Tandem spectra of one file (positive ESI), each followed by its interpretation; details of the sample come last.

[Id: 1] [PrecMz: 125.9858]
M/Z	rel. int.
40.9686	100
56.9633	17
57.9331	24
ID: Reads as inorganic or metal-containing ion. Estimated probability 0.80. Retention time: 1.8 min.

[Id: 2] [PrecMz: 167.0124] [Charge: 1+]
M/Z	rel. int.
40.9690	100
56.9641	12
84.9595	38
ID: Reads as inorganic or metal-containing ion. Estimated probability 0.80. Retention time: 1.9 min.

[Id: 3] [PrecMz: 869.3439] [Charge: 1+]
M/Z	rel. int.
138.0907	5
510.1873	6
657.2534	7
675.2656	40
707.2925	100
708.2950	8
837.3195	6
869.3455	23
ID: Ion C42H53N4O16+, likely [M+H]+ of C42H52N4O16; structure open. Class: Tetrapyrroles and derivatives. Estimated probability 0.88. Retention time: 1.5 min.
Assigned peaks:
- m/z 138.0907 C8H12NO+
- m/z 837.3195 C41H49N4O15+ loss of CH4O
- m/z 869.3455 precursor

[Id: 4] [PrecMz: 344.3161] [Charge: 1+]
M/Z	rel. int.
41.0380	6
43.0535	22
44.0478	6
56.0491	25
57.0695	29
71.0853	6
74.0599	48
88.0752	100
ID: Ion C20H42NO3+, likely [M+H]+ of C20H41NO3; structure open. Estimated probability 0.83. Retention time: 1.8 min.
Assigned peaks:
- m/z 41.0380 C3H5+
- m/z 43.0535 C3H7+
- m/z 56.0491 C3H6N+
- m/z 57.0695 C4H9+
- m/z 71.0853 C5H11+
- m/z 74.0599 C3H8NO+
- m/z 88.0752 C4H10NO+

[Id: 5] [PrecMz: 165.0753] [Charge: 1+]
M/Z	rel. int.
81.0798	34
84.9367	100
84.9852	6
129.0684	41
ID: Tentative composition C6H13O5+. Some main peaks are unassigned, so the spectrum may be mixed. Retention time: 1.5 min.

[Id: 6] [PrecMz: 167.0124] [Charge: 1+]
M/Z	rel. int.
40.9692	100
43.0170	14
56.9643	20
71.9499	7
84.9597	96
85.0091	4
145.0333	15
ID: Reads as inorganic or metal-containing ion. Estimated probability 0.80. Retention time: 2.0 min.

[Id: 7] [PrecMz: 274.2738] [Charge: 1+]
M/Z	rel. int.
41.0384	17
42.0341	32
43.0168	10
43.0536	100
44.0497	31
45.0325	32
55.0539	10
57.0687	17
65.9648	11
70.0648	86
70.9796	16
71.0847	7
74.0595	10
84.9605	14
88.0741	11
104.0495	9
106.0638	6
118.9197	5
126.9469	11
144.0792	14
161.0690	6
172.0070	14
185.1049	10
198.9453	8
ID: [M+H]+ of C16H35NO2; probably Lauryldiethanolamine, CCCCCCCCCCCCN(CCO)CCO or a near isomer. Estimated probability 0.78. Retention time: 1.6 min.
Assigned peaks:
- m/z 41.0384 C3H5+
- m/z 42.0341 C2H4N+
- m/z 43.0168 C2H3O+
- m/z 43.0536 C3H7+
- m/z 44.0497 C2H6N+
- m/z 45.0325 C2H5O+
- m/z 55.0539 C4H7+
- m/z 57.0687 C4H9+
- m/z 70.0648 C4H8N+
- m/z 71.0847 C5H11+
- m/z 74.0595 C3H8NO+
Ranked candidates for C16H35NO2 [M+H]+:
- Lauryldiethanolamine, CCCCCCCCCCCCN(CCO)CCO 0.78
- CCCCCCC[N+]([O-])(CCO)CCCCCCC (in silico) 0.03
- not listed 0.19

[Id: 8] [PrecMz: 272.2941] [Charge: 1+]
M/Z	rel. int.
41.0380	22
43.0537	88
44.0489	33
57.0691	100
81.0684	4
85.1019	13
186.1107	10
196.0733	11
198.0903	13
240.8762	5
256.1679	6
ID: Ion C17H38NO+, likely [M+H]+ of C17H37NO; structure open. Estimated probability 0.89. Retention time: 1.8 min.
Assigned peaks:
- m/z 41.0380 C3H5+
- m/z 43.0537 C3H7+
- m/z 44.0489 C2H6N+
- m/z 57.0691 C4H9+
- m/z 85.1019 C6H13+
Ranked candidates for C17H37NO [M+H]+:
- CCCCCCCCCCCCCC(C)NCCO (in silico) 0.10
- not listed 0.90

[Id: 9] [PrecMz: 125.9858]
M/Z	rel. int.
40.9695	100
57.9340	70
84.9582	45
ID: Reads as inorganic or metal-containing ion. A better scan would help confirm this. Estimated probability 0.76. Retention time: 1.9 min.

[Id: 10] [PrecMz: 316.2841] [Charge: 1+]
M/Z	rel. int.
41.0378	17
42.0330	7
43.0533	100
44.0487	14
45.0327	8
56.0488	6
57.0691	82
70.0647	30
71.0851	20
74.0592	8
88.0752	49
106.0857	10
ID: Ion C18H38NO3+, likely [M+H]+ of C18H37NO3; structure open. Estimated probability 0.77. Retention time: 1.7 min.
Assigned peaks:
- m/z 41.0378 C3H5+
- m/z 42.0330 C2H4N+
- m/z 43.0533 C3H7+
- m/z 44.0487 C2H6N+
- m/z 45.0327 C2H5O+
- m/z 56.0488 C3H6N+
- m/z 57.0691 C4H9+
- m/z 70.0647 C4H8N+
- m/z 71.0851 C5H11+
- m/z 74.0592 C3H8NO+
- m/z 88.0752 C4H10NO+
- m/z 106.0857 C4H12NO2+

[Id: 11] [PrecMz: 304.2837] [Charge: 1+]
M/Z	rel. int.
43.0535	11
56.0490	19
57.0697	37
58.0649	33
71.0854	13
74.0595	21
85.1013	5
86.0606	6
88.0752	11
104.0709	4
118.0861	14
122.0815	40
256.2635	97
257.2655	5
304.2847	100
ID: Tentatively N,N-bis(2-hydroxyethyl)tridecan-1-amine oxide, CCCCCCCCCCCCC[N+]([O-])(CCO)CCO or a related isomer (C17H37NO3, [M+H]+). Estimated probability 0.55. Retention time: 1.6 min.
Assigned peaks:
- m/z 43.0535 C3H7+
- m/z 56.0490 C3H6N+
- m/z 57.0697 C4H9+
- m/z 58.0649 C3H8N+
- m/z 71.0854 C5H11+
- m/z 74.0595 C3H8NO+
- m/z 85.1013 C6H13+
- m/z 86.0606 C4H8NO+
- m/z 88.0752 C4H10NO+
- m/z 104.0709 C4H10NO2+
- m/z 118.0861 C5H12NO2+
- m/z 122.0815 C4H12NO3+
- m/z 256.2635 C16H34NO+ loss of CH4O2
- m/z 304.2847 precursor
Ranked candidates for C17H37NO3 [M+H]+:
- N,N-bis(2-hydroxyethyl)tridecan-1-amine oxide, CCCCCCCCCCCCC[N+]([O-])(CCO)CCO 0.55
- not listed 0.45

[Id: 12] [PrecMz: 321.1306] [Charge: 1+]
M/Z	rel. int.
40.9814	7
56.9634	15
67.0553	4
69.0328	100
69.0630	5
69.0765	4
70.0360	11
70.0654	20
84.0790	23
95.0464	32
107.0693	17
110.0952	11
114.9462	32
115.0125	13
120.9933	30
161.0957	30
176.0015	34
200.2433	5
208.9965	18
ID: Fragments with one fitting formula: 107.0693 C4H11O3+, 70.0654 C4H8N+. Possible markers: 70.0654 (proline immonium). Retention time: 1.5 min.

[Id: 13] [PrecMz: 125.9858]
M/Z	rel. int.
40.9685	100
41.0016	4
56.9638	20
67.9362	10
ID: Reads as inorganic or metal-containing ion. Estimated probability 0.80. Retention time: 1.7 min.

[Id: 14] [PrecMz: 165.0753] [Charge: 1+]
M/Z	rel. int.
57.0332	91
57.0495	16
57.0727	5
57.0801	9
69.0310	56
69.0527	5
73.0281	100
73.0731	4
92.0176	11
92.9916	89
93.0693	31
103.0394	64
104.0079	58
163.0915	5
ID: Ion C6H13O5+, likely [M+H]+ of C6H12O5; structure open. Some main peaks are unassigned, so the spectrum may be mixed. Retention time: 1.5 min.

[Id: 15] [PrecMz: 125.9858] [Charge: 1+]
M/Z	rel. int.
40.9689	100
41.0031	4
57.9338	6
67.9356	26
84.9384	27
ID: Reads as inorganic or metal-containing ion. Estimated probability 0.80. Retention time: 1.8 min.

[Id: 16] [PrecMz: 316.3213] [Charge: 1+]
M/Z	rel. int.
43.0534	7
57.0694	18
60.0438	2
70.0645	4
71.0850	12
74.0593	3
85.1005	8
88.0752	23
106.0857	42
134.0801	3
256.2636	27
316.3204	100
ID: Ion C19H42NO2+, likely [M+H]+ of C19H41NO2; structure open. Estimated probability 0.86. Retention time: 1.7 min.
Assigned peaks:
- m/z 43.0534 C3H7+
- m/z 57.0694 C4H9+
- m/z 60.0438 C2H6NO+
- m/z 70.0645 C4H8N+
- m/z 71.0850 C5H11+
- m/z 74.0593 C3H8NO+
- m/z 85.1005 C6H13+
- m/z 88.0752 C4H10NO+
- m/z 106.0857 C4H12NO2+
- m/z 256.2636 C16H34NO+ loss of C3H8O
- m/z 316.3204 precursor
Ranked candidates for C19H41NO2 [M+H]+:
- 2-[2-hydroxyethyl(pentadecyl)amino]ethanol, CCCCCCCCCCCCCCCN(CCO)CCO 0.30
- not listed 0.70

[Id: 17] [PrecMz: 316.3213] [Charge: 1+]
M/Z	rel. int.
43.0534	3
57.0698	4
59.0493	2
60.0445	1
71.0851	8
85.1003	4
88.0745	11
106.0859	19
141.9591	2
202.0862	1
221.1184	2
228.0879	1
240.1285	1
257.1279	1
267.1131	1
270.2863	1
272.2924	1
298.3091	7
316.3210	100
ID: Tentatively 2-[2-hydroxyethyl(pentadecyl)amino]ethanol, CCCCCCCCCCCCCCCN(CCO)CCO or a related isomer (C19H41NO2, [M+H]+). Estimated probability 0.50. Retention time: 2.0 min.
Assigned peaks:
- m/z 43.0534 C3H7+
- m/z 57.0698 C4H9+
- m/z 59.0493 C3H7O+
- m/z 60.0445 C2H6NO+
- m/z 71.0851 C5H11+
- m/z 85.1003 C6H13+
- m/z 88.0745 C4H10NO+
- m/z 106.0859 C4H12NO2+
- m/z 272.2924 C17H38NO+ loss of C2H4O
- m/z 298.3091 C19H40NO+ loss of H2O
- m/z 316.3210 precursor
Ranked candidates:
- 2-[2-hydroxyethyl(pentadecyl)amino]ethanol, CCCCCCCCCCCCCCCN(CCO)CCO as [M+H]+ 0.50
- FA 19:0, CCCCCCCCCCCCCCCCCCC(=O)O as [M+NH4]+ 0.04
- not listed 0.46

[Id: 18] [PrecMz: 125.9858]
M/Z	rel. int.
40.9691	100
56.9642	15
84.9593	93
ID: Reads as inorganic or metal-containing ion. Estimated probability 0.80. Retention time: 1.8 min.

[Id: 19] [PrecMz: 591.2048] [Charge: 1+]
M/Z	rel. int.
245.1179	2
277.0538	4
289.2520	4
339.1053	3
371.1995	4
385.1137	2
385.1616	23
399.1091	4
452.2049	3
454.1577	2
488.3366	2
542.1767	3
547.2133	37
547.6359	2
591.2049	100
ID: Tentative composition C27H36NaO13+. Another ion of the same compound would help confirm this. Estimated probability 0.73. Retention time: 1.6 min.
Assigned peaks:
- m/z 245.1179 C15H17O3+
- m/z 289.2520 C20H33O+
- m/z 385.1137 C17H21O10+
- m/z 399.1091 C12H24NaO13+
- m/z 547.2133 C26H36NaO11+ loss of CO2
- m/z 591.2049 precursor

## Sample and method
Organism or sample type: Thapsia garganica
Preparation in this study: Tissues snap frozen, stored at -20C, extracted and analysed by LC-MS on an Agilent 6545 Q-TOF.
Title: Thapsia Chemical Defense
Tags: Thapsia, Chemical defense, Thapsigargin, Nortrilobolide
